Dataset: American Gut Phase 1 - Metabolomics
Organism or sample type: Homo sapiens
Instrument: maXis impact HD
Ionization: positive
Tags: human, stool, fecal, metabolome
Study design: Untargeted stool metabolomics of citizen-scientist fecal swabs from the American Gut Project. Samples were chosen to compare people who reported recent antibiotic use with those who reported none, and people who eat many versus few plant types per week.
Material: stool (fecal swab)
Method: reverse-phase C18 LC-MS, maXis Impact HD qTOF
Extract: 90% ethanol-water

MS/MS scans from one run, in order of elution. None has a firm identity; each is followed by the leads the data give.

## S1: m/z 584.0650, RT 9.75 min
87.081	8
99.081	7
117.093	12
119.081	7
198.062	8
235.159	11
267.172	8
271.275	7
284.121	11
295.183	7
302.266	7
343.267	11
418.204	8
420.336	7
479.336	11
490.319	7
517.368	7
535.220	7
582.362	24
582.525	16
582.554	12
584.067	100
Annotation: Low-mass fragments fit 119.081 C4H11N2O2+, 99.081 C6H11O+, 87.081 C5H11O+.

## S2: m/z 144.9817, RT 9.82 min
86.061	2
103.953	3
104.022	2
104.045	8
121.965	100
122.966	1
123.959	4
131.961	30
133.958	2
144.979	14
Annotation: Reads as inorganic or metal-containing ion. Estimated probability 0.80.

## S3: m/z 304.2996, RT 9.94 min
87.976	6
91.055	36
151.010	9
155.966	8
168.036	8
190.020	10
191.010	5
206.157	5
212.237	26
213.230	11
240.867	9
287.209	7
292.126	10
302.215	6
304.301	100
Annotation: The ion is C21H38N+.

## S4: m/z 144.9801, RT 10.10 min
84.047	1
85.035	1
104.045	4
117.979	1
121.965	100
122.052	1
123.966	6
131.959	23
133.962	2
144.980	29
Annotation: Reads as inorganic or metal-containing ion. Estimated probability 0.80.

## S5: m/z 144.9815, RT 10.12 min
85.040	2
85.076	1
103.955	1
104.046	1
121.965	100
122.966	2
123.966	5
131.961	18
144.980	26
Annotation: Reads as inorganic or metal-containing ion. Estimated probability 0.80.

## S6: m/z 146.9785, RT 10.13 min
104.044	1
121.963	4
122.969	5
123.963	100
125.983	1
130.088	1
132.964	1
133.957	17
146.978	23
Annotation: Reads as inorganic or metal-containing ion. Estimated probability 0.80.

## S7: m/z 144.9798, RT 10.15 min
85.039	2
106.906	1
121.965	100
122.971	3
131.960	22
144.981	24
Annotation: Reads as inorganic or metal-containing ion. Estimated probability 0.80.

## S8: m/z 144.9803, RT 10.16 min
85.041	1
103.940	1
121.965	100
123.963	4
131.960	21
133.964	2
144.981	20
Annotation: Reads as inorganic or metal-containing ion. Estimated probability 0.80.

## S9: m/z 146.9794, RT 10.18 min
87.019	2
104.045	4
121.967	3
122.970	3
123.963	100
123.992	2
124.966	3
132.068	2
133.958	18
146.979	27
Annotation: Reads as inorganic or metal-containing ion. Estimated probability 0.80.

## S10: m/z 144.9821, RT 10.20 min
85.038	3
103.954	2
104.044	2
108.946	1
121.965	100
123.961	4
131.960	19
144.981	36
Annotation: Reads as inorganic or metal-containing ion. Estimated probability 0.80.

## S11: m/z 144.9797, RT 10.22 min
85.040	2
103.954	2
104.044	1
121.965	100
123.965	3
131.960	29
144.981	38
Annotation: Reads as inorganic or metal-containing ion. Estimated probability 0.80.

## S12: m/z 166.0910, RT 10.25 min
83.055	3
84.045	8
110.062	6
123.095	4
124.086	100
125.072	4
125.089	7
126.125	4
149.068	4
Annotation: Unassigned.

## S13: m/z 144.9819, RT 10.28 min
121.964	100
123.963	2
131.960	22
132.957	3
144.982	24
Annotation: Reads as inorganic or metal-containing ion. Estimated probability 0.80.

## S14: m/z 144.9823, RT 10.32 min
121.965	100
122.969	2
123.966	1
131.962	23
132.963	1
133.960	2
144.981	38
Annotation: Reads as inorganic or metal-containing ion. Estimated probability 0.80.

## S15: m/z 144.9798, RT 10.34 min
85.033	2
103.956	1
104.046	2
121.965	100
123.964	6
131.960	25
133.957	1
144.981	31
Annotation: Reads as inorganic or metal-containing ion. Estimated probability 0.80.

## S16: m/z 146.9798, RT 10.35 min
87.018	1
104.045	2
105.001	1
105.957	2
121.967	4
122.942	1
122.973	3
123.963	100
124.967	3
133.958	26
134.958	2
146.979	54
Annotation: Reads as inorganic or metal-containing ion. Estimated probability 0.80.

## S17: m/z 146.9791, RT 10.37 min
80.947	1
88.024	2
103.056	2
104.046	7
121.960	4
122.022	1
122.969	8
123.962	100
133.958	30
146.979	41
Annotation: Reads as inorganic or metal-containing ion. Estimated probability 0.80.

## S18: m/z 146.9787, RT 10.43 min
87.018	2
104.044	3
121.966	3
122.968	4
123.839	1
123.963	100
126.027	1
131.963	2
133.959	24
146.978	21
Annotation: Reads as inorganic or metal-containing ion. Estimated probability 0.80.

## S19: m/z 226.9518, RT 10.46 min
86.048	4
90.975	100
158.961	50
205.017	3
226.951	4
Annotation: Reads as inorganic or metal-containing ion. Estimated probability 0.65.

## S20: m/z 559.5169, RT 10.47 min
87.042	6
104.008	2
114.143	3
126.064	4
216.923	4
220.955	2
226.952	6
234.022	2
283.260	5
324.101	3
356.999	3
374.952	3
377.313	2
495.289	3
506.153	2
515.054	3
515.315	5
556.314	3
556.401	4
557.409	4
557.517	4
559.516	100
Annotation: The ion is C34H68N2NaO2+. This ion alone may not settle the call.

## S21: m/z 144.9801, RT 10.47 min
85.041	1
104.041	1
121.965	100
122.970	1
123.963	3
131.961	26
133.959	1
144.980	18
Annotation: Reads as inorganic or metal-containing ion. Estimated probability 0.80.

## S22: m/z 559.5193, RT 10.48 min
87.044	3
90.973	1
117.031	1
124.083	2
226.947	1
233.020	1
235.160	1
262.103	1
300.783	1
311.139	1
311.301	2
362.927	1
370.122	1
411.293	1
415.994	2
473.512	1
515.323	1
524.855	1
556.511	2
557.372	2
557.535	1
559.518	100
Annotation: The ion is C34H68N2NaO2+. This ion alone may not settle the call.

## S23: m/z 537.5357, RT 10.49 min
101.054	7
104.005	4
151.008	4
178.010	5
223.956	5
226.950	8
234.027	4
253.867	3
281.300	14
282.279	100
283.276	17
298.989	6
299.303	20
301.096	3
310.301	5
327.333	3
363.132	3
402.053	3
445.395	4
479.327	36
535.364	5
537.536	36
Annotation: Likely formula C34H68N2O2 ([M+H]+, ion C34H69N2O2+). Estimated probability 0.83.
Peak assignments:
- 537.536 C34H69N2O2+ (precursor)
- 282.279 C18H36NO+
Structure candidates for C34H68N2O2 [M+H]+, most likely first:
- N-[2-(hexadecanoylamino)ethyl]hexadecanamide, CCCCCCCCCCCCCCCC(=O)NCCNC(=O)CCCCCCCCCCCCCCC (0.38)
- 2-hexyl-N-[2-(2-hexyldecanoylamino)ethyl]decanamide, CCCCCCCCC(CCCCCC)C(=O)NCCNC(=O)C(CCCCCC)CCCCCCCC (0.04)
- other (0.58)

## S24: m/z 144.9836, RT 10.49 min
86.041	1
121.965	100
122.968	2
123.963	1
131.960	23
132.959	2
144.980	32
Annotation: Reads as inorganic or metal-containing ion. Estimated probability 0.80.
